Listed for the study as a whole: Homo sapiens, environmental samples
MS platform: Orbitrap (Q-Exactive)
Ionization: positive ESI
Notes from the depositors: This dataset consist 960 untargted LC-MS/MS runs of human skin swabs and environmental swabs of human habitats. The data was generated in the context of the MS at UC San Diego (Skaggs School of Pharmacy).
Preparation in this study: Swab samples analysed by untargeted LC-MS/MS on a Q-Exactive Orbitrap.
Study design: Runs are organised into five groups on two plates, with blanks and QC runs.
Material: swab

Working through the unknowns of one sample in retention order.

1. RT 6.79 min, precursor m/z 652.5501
81.0704; 50 C6H9+
93.0703; 26 C7H9+
95.0859; 47 C7H11+
109.1014; 29 C8H13+
121.1013; 32 C9H13+
135.1168; 27 C10H15+
261.2213; 52 C18H29O+
335.2574; 64 C21H35O3+
339.2888; 100 C21H39O3+
340.2922; 25
Result: Tentative composition C39H74NO6+.

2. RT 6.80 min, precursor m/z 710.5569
81.0705; 54 C6H9+
89.0604; 23
93.0704; 23 C7H9+
95.0164; 26
95.0860; 56 C7H11+
107.0859; 17 C8H11+
109.1015; 36 C8H13+
147.0472; 30
379.2840; 100 C23H39O4+
380.2876; 25
Result: Tentative composition C41H76NO8+.

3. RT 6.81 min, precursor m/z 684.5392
81.0705; 87 C6H9+
83.0862; 42 C6H11+
89.0603; 87
95.0859; 100 C7H11+
109.1014; 80 C8H13+
121.1014; 51 C9H13+
133.0860; 52
135.1169; 45 C10H15+
353.2688; 77 C21H37O4+
381.2999; 99 C23H41O4+
Result: Tentative composition C39H74NO8+.

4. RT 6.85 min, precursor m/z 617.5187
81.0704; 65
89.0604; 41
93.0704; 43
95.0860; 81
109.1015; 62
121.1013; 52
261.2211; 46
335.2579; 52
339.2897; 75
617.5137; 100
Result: Small ions: 121.1013 C9H13+, 109.1015 C8H13+, 95.0860 C7H11+, 93.0704 C7H9+, 89.0604 C4H9O2+, 81.0704 C6H9+.

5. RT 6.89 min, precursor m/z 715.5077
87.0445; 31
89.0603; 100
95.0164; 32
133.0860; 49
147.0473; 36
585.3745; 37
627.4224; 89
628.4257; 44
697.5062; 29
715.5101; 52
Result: Small ions: 133.0860 C6H13O3+, 89.0603 C4H9O2+, 87.0445 C4H7O2+.

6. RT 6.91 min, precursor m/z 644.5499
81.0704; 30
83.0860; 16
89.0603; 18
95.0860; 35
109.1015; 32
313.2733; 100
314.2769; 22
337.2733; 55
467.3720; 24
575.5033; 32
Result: Small ions: 109.1015 C8H13+, 95.0860 C7H11+, 89.0603 C4H9O2+, 83.0860 C6H11+, 81.0704 C6H9+.

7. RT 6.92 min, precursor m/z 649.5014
139.0366; 59 C5H8NaO3+
198.0499; 32
211.0577; 48 C8H12NaO5+
223.1301; 68 C11H20NaO3+
335.2557; 27 C19H36NaO3+
407.2766; 30 C22H40NaO5+
519.3646; 44 C29H52NaO6+ loss of C8H18O
615.4973; 26
631.4899; 24 C37H68NaO6+ loss of H2O
649.5013; 100 precursor
Result: Tentative composition C37H70NaO7+. Estimated probability 0.78.

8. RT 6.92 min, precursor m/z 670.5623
81.0705; 47 C6H9+
83.0861; 30 C6H11+
95.0860; 54 C7H11+
109.1015; 48 C8H13+
121.1014; 24 C9H13+
337.2735; 59 C21H37O3+
339.2891; 100 C21H39O3+
340.2925; 26
493.3885; 35
601.5187; 44
Result: Tentative composition C39H76NO7+.

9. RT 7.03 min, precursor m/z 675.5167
207.0991; 15 C10H16NaO3+
263.1252; 13 C13H20NaO4+
335.1467; 3
339.2889; 4
545.3809; 100 C31H54NaO6+ loss of C8H18O
546.3843; 40
547.3876; 5
657.5066; 7 C39H70NaO6+ loss of H2O
658.5100; 4
675.5167; 21 precursor
Result: Tentative composition C39H72NaO7+. Estimated probability 0.51.

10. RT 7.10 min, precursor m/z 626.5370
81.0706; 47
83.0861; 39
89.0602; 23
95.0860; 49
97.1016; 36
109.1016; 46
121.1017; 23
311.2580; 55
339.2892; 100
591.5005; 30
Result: Precursor loses H2O + NH3 to 591.5005. Small ions: 121.1017 C9H13+, 109.1016 C8H13+, 97.1016 C7H13+, 95.0860 C7H11+, 89.0602 C4H9O2+, 83.0861 C6H11+, 81.0706 C6H9+. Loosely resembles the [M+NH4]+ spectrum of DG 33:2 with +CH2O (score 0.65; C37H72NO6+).

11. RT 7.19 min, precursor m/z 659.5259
89.0602; 2
95.0860; 2 C7H11+
319.2247; 2 C18H32NaO3+
320.2278; 2
321.2396; 13 C18H34NaO3+
322.2430; 3
339.2891; 4 C21H39O3+
377.2658; 6 C21H38NaO4+
378.2692; 2
659.5244; 100 precursor
Result: Tentative composition C39H72NaO6+.

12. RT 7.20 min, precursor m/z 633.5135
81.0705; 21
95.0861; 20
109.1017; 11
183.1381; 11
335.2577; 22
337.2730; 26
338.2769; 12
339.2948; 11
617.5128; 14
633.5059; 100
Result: Small ions: 109.1017 C8H13+, 95.0861 C7H11+, 81.0705 C6H9+.

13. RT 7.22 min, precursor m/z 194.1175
89.0602; 19
110.0719; 5
111.0918; 5
112.0873; 10
133.0859; 6
135.0441; 52 C8H7O2+ loss of C3H9N
136.0869; 11
153.1152; 6
177.1132; 7
194.1173; 100 precursor
Result: Tentative composition C11H16NO2+. This scan alone may not settle the call. Estimated probability 0.89.
Chance of each structure for C11H16NO2 [M]+: (4-carboxyphenyl)methyl-trimethylazanium, C[N+](C)(C)Cc1ccc(C(=O)O)cc1 (16%); none of these (84%)

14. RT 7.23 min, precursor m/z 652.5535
81.0705; 36 C6H9+
83.0861; 26 C6H11+
95.0860; 42 C7H11+
109.1014; 26 C8H13+
183.1381; 27 C11H19O2+
279.2322; 25 C18H31O2+
339.2891; 100 C21H39O3+
353.2679; 25 C21H37O4+
617.5134; 56 C39H69O5+ loss of H2O + NH3
618.5168; 35
Result: Tentative composition C39H74NO6+.

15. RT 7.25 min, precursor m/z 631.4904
81.0704; 10 C6H9+
93.0712; 5
95.0859; 9 C7H11+
117.0912; 6 C6H13O2+
319.2243; 23 C18H32NaO3+
320.2334; 5
335.2579; 15 C21H35O3+
337.2735; 18 C21H37O3+
375.2507; 11 C21H36NaO4+
631.4903; 100 precursor
Result: Tentative composition C37H68NaO6+.

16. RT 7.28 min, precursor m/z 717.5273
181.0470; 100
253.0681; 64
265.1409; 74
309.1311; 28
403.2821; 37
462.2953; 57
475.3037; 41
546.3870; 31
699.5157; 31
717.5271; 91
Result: Precursor loses H2O to 699.5157.

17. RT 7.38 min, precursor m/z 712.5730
81.0705; 50 C6H9+
83.0861; 22 C6H11+
95.0860; 49 C7H11+
97.1016; 20 C7H13+
109.1015; 55 C8H13+
121.1028; 28
379.2839; 31 C23H39O4+
381.2995; 100 C23H41O4+
382.3025; 28
439.3420; 22 C26H47O5+
Result: Tentative composition C41H78NO8+.

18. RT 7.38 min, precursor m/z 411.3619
81.0704; 14 C6H9+
90.9780; 1
93.0711; 2
95.0860; 3 C7H11+
107.0495; 3 C7H7O+
109.1024; 2
157.1032; 3
163.1507; 2
343.2286; 2
411.3616; 100 precursor
Result: Tentative composition C29H47O+. This scan alone may not settle the call. Estimated probability 0.73.
Chance of each structure for C29H46O [M+H]+: Stigmasta-3,5-dien-7-one, CCC(CCC(C)C1CCC2C3C(=O)C=C4C=CCCC4(C)C3CCC12C)C(C)C (25%); CCC(CCC(C)C1CCC2C3CC=C4CC(=O)C=CC4(C)C3CCC12C)C(C)C (5%); none of these (70%)

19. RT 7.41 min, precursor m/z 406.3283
85.1024; 8
87.0449; 10 C4H7O2+
89.0603; 33
91.0555; 19
133.0862; 12
135.0039; 6
269.0436; 21
360.3237; 86 C22H43NNaO+ loss of CH2O2
361.3339; 27
406.3298; 100 precursor
Result: Ion C23H45NNaO3+, likely [M+Na]+ of C23H45NO3; structure open. This scan alone may not settle the call. Estimated probability 0.71.
Chance of each structure for C23H45NO3 [M+Na]+: Serinolamide A, CCCCCCCCCCCCCC=CCCC(=O)N(C)C(CO)COC (26%); 11-(dodecanoylamino)undecanoic acid, CCCCCCCCCCCC(=O)NCCCCCCCCCCC(=O)O (3%); none of these (71%)

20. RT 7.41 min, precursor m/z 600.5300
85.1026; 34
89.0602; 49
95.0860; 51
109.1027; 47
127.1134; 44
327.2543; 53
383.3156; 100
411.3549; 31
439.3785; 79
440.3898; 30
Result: Small ions: 95.0860 C7H11+, 89.0602 C4H9O2+.

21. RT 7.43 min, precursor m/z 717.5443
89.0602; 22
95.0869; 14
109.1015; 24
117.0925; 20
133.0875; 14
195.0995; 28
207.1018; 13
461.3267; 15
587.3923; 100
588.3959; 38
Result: Small ions: 109.1015 C8H13+, 89.0602 C4H9O2+.

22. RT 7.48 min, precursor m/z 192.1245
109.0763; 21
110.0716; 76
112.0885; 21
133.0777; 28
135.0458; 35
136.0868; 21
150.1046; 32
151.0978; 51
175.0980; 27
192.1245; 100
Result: Composition C9H14N5+; not identified further. This scan alone may not settle the call.

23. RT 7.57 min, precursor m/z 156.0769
87.0567; 9
97.0764; 9 C5H9N2+ loss of CHNO2
98.0479; 57
110.0716; 100 C5H8N3+ loss of CH2O2
111.0760; 6
111.0932; 4
112.0884; 4
114.0664; 13 C4H8N3O+ loss of C2H2O
114.1029; 7
139.0741; 47 C6H9N3O+•
Result: Ion C6H10N3O2+, likely [M+H]+ of C6H9N3O2; structure open. Estimated probability 0.80.

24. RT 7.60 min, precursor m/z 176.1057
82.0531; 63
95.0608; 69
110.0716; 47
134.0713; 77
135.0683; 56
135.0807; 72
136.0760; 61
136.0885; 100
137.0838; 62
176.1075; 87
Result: Small ions: 136.0760 C8H10NO+, 135.0807 C9H11O+, 134.0713 C7H8N3+, 110.0716 C5H8N3+.

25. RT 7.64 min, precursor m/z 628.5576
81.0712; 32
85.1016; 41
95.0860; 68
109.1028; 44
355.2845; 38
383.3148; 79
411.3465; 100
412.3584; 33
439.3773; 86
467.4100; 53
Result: Small ions: 95.0860 C7H11+, 85.1016 C6H13+.

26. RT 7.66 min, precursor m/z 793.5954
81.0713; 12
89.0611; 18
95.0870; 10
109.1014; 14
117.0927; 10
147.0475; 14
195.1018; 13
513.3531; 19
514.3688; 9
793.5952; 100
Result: Tentative composition C43H86O10P+.

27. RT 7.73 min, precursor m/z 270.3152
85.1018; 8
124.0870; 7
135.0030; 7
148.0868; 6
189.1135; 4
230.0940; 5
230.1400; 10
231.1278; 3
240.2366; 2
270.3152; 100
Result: Tentative composition C18H40N+.

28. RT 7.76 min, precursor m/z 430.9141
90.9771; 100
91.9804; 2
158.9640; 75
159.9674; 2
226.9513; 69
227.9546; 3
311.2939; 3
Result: Likely salt cluster ion: C6H6O12Na7+. Estimated probability 0.84.

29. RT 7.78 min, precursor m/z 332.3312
91.0547; 41 C7H7+
92.0581; 3
119.0857; 7 C9H11+
149.0598; 3
228.8785; 2
240.2684; 23 C16H34N+ loss of C7H8
241.2717; 5
268.8733; 3
286.8838; 3
332.3308; 100 precursor
Result: Composition C23H42N+; not identified further. Likely class: Benzene and substituted derivatives. This scan alone may not settle the call. Estimated probability 0.98.

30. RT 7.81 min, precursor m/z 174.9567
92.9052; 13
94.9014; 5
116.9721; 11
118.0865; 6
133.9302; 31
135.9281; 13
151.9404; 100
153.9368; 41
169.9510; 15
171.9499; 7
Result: Reads as inorganic or metal-containing ion. Estimated probability 0.80.

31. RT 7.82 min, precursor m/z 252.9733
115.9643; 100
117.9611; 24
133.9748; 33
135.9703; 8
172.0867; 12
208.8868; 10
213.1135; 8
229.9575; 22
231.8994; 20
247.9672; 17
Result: Reads as inorganic or metal-containing ion. Estimated probability 0.80.

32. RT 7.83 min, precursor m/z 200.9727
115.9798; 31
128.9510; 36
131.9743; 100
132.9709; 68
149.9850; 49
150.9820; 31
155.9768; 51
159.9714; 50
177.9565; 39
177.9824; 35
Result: Reads as inorganic or metal-containing ion. Estimated probability 0.80.

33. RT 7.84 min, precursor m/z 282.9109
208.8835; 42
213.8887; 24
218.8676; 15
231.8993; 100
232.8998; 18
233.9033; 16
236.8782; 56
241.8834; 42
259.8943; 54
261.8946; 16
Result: Reads as inorganic or metal-containing ion. Estimated probability 0.80.

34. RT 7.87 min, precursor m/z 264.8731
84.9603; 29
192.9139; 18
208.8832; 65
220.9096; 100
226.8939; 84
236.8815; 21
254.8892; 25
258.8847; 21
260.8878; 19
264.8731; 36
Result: Reads as inorganic or metal-containing ion. Estimated probability 0.80.
